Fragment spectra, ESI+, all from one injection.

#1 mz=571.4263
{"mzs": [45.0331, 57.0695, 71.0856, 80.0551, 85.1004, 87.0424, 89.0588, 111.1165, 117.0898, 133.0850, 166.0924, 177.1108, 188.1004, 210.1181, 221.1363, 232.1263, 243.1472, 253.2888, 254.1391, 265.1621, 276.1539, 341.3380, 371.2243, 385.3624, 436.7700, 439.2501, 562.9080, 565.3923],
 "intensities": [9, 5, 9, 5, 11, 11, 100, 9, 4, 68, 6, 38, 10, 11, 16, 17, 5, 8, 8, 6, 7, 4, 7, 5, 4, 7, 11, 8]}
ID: By mass alone: 111.1165 C8H15+, 89.0588 C4H9O2+, 87.0424 C4H7O2+, 85.1004 C6H13+, 71.0856 C5H11+, 45.0331 C2H5O+. Often a marker: 89.0588 (polyethylene glycol unit); isomers are possible. Formula: undetermined. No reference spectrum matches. RT = 762 s

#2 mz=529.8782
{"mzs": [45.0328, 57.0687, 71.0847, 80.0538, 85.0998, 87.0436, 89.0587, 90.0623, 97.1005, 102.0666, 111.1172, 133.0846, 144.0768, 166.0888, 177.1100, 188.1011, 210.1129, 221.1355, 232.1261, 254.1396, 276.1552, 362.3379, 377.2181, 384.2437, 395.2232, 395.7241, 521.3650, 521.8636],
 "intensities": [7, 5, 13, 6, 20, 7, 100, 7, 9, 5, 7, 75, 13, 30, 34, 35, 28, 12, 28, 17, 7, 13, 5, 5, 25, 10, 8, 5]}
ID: By mass alone: 111.1172 C8H15+, 97.1005 C7H13+, 89.0587 C4H9O2+, 87.0436 C4H7O2+, 85.0998 C6H13+, 71.0847 C5H11+, 45.0328 C2H5O+. Often a marker: 89.0587 (polyethylene glycol unit); isomers are possible. Formula: undetermined. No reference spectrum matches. RT = 763 s

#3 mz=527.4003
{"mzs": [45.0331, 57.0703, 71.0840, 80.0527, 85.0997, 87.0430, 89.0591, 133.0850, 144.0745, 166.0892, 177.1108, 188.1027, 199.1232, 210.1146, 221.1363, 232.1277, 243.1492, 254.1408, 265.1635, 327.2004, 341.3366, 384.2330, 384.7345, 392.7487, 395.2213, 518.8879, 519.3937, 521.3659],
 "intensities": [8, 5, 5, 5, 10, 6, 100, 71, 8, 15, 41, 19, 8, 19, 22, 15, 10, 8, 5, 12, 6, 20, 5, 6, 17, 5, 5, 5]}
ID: By mass alone: 89.0591 C4H9O2+, 87.0430 C4H7O2+, 85.0997 C6H13+, 71.0840 C5H11+, 45.0331 C2H5O+. Often a marker: 89.0591 (polyethylene glycol unit); isomers are possible. Formula: undetermined. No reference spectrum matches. RT = 764 s

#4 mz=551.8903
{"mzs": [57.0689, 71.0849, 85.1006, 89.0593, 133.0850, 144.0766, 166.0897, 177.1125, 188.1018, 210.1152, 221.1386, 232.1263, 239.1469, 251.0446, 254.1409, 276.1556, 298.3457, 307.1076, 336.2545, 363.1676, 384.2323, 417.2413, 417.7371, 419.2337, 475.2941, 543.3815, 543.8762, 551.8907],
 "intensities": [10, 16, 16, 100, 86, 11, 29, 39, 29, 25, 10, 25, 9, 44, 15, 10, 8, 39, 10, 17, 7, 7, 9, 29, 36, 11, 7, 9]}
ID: By mass alone: 89.0593 C4H9O2+, 85.1006 C6H13+, 71.0849 C5H11+, 57.0689 C4H9+. Often a marker: 89.0593 (polyethylene glycol unit); isomers are possible. Formula: undetermined. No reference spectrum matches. RT = 764 s

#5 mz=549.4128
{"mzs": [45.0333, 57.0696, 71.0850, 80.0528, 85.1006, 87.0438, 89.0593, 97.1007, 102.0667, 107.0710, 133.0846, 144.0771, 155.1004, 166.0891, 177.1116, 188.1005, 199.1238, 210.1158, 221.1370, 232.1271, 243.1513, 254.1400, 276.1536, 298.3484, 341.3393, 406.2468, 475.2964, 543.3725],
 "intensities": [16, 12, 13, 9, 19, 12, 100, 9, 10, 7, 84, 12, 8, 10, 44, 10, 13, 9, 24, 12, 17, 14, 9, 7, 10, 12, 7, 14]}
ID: By mass alone: 97.1007 C7H13+, 89.0593 C4H9O2+, 87.0438 C4H7O2+, 85.1006 C6H13+, 71.0850 C5H11+, 57.0696 C4H9+, 45.0333 C2H5O+. Often a marker: 89.0593 (polyethylene glycol unit); isomers are possible. Formula: undetermined. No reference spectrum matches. RT = 764 s

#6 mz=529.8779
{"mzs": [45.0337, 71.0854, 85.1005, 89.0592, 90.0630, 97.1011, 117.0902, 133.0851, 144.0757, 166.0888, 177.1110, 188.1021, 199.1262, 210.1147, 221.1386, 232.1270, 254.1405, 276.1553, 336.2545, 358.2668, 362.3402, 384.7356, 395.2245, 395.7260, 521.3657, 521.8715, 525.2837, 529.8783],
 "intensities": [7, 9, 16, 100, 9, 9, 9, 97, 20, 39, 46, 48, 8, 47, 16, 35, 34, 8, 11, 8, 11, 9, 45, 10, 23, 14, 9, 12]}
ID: By mass alone: 97.1011 C7H13+, 89.0592 C4H9O2+, 85.1005 C6H13+, 71.0854 C5H11+, 45.0337 C2H5O+. Often a marker: 89.0592 (polyethylene glycol unit); isomers are possible. Formula: undetermined. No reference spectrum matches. RT = 765 s

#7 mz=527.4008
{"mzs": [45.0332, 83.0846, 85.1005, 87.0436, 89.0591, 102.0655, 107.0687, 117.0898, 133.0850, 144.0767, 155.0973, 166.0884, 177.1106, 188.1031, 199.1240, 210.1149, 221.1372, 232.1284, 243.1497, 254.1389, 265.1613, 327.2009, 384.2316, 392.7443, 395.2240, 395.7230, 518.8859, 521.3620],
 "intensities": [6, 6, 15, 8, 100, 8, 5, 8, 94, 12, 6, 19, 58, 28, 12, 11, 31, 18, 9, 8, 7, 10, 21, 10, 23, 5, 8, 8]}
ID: By mass alone: 107.0687 C4H11O3+, 89.0591 C4H9O2+, 87.0436 C4H7O2+, 85.1005 C6H13+, 83.0846 C6H11+, 45.0332 C2H5O+. Often a marker: 89.0591 (polyethylene glycol unit); isomers are possible. Formula: undetermined. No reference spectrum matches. RT = 765 s

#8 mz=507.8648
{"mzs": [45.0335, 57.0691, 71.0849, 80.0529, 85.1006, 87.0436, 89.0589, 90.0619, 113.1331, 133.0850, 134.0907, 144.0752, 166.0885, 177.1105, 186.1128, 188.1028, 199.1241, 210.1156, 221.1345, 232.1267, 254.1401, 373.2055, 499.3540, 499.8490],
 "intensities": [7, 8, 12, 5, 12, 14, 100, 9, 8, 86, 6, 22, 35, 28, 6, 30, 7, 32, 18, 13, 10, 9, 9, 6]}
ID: By mass alone: 144.0752 C5H10N3O2+, 113.1331 C8H17+, 89.0589 C4H9O2+, 87.0436 C4H7O2+, 85.1006 C6H13+, 71.0849 C5H11+, 57.0691 C4H9+, 45.0335 C2H5O+. Often a marker: 89.0589 (polyethylene glycol unit); isomers are possible. Formula: undetermined. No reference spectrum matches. RT = 765 s

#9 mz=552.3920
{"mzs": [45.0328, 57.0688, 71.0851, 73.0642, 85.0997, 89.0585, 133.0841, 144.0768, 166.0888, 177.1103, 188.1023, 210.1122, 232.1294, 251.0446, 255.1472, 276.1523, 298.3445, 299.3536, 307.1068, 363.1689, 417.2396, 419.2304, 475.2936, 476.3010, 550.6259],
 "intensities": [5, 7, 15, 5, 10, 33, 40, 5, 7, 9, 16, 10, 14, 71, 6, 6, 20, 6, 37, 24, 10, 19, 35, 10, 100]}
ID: By mass alone: 89.0585 C4H9O2+, 85.0997 C6H13+, 71.0851 C5H11+, 57.0688 C4H9+, 45.0328 C2H5O+. Often a marker: 89.0585 (polyethylene glycol unit); isomers are possible. Formula: undetermined. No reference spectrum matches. RT = 765 s

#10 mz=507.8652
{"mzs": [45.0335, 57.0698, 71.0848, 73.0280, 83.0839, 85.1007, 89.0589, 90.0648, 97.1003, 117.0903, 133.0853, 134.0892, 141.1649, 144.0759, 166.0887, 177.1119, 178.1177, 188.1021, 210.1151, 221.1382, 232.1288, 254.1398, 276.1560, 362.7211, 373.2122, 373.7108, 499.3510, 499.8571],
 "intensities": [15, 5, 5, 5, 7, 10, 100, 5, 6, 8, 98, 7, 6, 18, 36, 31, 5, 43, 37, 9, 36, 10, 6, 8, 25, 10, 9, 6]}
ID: By mass alone: 97.1003 C7H13+, 89.0589 C4H9O2+, 85.1007 C6H13+, 83.0839 C6H11+, 73.0280 C3H5O2+, 71.0848 C5H11+, 57.0698 C4H9+, 45.0335 C2H5O+. Often a marker: 89.0589 (polyethylene glycol unit); isomers are possible. Formula: undetermined. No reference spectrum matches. RT = 766 s

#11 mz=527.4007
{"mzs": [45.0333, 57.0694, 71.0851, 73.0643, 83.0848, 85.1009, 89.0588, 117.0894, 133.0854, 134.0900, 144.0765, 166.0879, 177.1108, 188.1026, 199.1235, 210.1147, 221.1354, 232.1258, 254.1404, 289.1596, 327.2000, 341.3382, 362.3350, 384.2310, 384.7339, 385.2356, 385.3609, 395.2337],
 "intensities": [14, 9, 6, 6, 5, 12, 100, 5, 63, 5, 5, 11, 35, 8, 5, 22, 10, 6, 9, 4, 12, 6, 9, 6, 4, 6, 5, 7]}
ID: By mass alone: 89.0588 C4H9O2+, 85.1009 C6H13+, 83.0848 C6H11+, 71.0851 C5H11+, 57.0694 C4H9+, 45.0333 C2H5O+. Often a marker: 89.0588 (polyethylene glycol unit); isomers are possible. Formula: undetermined. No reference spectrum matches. RT = 766 s

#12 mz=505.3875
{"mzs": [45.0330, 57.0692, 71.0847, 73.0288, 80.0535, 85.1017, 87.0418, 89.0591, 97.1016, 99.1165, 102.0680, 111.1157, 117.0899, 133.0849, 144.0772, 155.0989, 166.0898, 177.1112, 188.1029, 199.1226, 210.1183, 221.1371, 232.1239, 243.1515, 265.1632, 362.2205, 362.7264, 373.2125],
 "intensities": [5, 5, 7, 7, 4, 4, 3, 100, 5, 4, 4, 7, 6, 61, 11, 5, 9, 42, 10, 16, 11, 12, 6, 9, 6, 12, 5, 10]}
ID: Best ion formula, uncertain: C31H53O5+. Estimated probability 0.58. RT = 767 s.
Peak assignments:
  117.0899: C6H13O2+
  111.1157: C8H15+
  97.1016: C7H13+
  85.1017: C6H13+
  73.0288: C3H5O2+
  71.0847: C5H11+
  57.0692: C4H9+
  45.0330: C2H5O+

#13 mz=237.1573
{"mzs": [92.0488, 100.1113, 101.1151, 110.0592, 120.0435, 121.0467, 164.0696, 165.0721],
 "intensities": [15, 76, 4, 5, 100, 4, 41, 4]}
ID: Likely Procaine, CCN(CC)CCOC(=O)c1ccc(N)cc1 (C13H20N2O2, [M+H]+). Likely class: Benzene and substituted derivatives. Estimated probability 0.89. RT = 774 s.
Possible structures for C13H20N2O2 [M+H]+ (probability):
  89% Procaine, CCN(CC)CCOC(=O)c1ccc(N)cc1
  4% Metabutethamine, CC(C)CNCCOC(=O)c1cccc(N)c1
  7% not listed
Peak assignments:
  164.0696: C9H10NO2+ (*CCOC(=O)c1ccc(N)cc1)
  110.0592: C6H8NO+
  100.1113: C6H14N+
  92.0488: C6H6N+

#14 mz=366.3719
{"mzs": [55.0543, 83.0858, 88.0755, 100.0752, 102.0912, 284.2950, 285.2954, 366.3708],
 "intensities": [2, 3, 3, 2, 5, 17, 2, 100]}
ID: [M+H]+ of C24H47NO; a weak lead is N-cyclohexyloctadecanamide, CCCCCCCCCCCCCCCCCC(=O)NC1CCCCC1 or something close to it. Estimated probability 0.69. RT = 783 s.
Possible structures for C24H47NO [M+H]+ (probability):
  69% N-cyclohexyloctadecanamide, CCCCCCCCCCCCCCCCCC(=O)NC1CCCCC1
  31% not listed
Peak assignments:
  366.3708: C24H48NO+ (precursor)
  284.2950: C18H38NO+ (loss of C6H10)
  102.0912: C5H12NO+
  100.0752: C5H10NO+
  88.0755: C4H10NO+
  83.0858: C6H11+
  55.0543: C4H7+

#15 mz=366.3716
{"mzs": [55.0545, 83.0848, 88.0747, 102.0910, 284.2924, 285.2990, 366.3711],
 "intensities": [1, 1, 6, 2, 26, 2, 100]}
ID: Likely N-cyclohexyloctadecanamide, CCCCCCCCCCCCCCCCCC(=O)NC1CCCCC1 or a close isomer (C24H47NO, [M+H]+). Likely class: Fatty Acyls. Estimated probability 0.78. RT = 783 s.
Possible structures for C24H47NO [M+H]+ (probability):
  78% N-cyclohexyloctadecanamide, CCCCCCCCCCCCCCCCCC(=O)NC1CCCCC1
  22% not listed
Peak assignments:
  366.3711: C24H48NO+ (precursor)
  284.2924: C18H38NO+ (loss of C6H10)
  102.0910: C5H12NO+
  88.0747: C4H10NO+
  83.0848: C6H11+
  55.0545: C4H7+

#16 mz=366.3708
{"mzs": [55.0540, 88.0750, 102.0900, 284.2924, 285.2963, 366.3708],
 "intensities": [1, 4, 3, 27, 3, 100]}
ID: Likely N-cyclohexyloctadecanamide, CCCCCCCCCCCCCCCCCC(=O)NC1CCCCC1 or a close isomer (C24H47NO, [M+H]+). Likely class: Fatty Acyls. Estimated probability 0.78. RT = 784 s.
Possible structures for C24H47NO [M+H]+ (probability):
  78% N-cyclohexyloctadecanamide, CCCCCCCCCCCCCCCCCC(=O)NC1CCCCC1
  22% not listed
Peak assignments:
  366.3708: C24H48NO+ (precursor)
  284.2924: C18H38NO+ (loss of C6H10)
  102.0900: C5H12NO+
  88.0750: C4H10NO+

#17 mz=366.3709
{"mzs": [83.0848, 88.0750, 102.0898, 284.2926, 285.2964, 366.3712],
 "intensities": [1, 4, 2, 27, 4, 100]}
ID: Likely N-cyclohexyloctadecanamide, CCCCCCCCCCCCCCCCCC(=O)NC1CCCCC1 or a close isomer (C24H47NO, [M+H]+). Likely class: Fatty Acyls. Estimated probability 0.78. RT = 785 s.
Possible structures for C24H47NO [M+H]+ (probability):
  78% N-cyclohexyloctadecanamide, CCCCCCCCCCCCCCCCCC(=O)NC1CCCCC1
  22% not listed
Peak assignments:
  366.3712: C24H48NO+ (precursor)
  284.2926: C18H38NO+ (loss of C6H10)
  102.0898: C5H12NO+
  88.0750: C4H10NO+
  83.0848: C6H11+

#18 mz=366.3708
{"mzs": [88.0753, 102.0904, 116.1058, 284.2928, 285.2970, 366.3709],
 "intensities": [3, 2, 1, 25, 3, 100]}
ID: Likely N-cyclohexyloctadecanamide, CCCCCCCCCCCCCCCCCC(=O)NC1CCCCC1 or a close isomer (C24H47NO, [M+H]+). Estimated probability 0.78. RT = 785 s.
Possible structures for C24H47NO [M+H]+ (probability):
  78% N-cyclohexyloctadecanamide, CCCCCCCCCCCCCCCCCC(=O)NC1CCCCC1
  22% not listed
Peak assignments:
  366.3709: C24H48NO+ (precursor)
  284.2928: C18H38NO+ (loss of C6H10)
  102.0904: C5H12NO+
  88.0753: C4H10NO+

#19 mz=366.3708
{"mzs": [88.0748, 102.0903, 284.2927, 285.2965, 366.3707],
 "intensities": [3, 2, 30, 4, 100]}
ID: Likely N-cyclohexyloctadecanamide, CCCCCCCCCCCCCCCCCC(=O)NC1CCCCC1 or a close isomer (C24H47NO, [M+H]+). Likely class: Fatty Acyls. Estimated probability 0.78. RT = 786 s.
Possible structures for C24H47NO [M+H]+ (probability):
  78% N-cyclohexyloctadecanamide, CCCCCCCCCCCCCCCCCC(=O)NC1CCCCC1
  22% not listed
Peak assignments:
  366.3707: C24H48NO+ (precursor)
  284.2927: C18H38NO+ (loss of C6H10)
  102.0903: C5H12NO+
  88.0748: C4H10NO+

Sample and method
Instrument: ESI-qQTOF Impact II
Medium: A1 medium
Run type: medium control
Study: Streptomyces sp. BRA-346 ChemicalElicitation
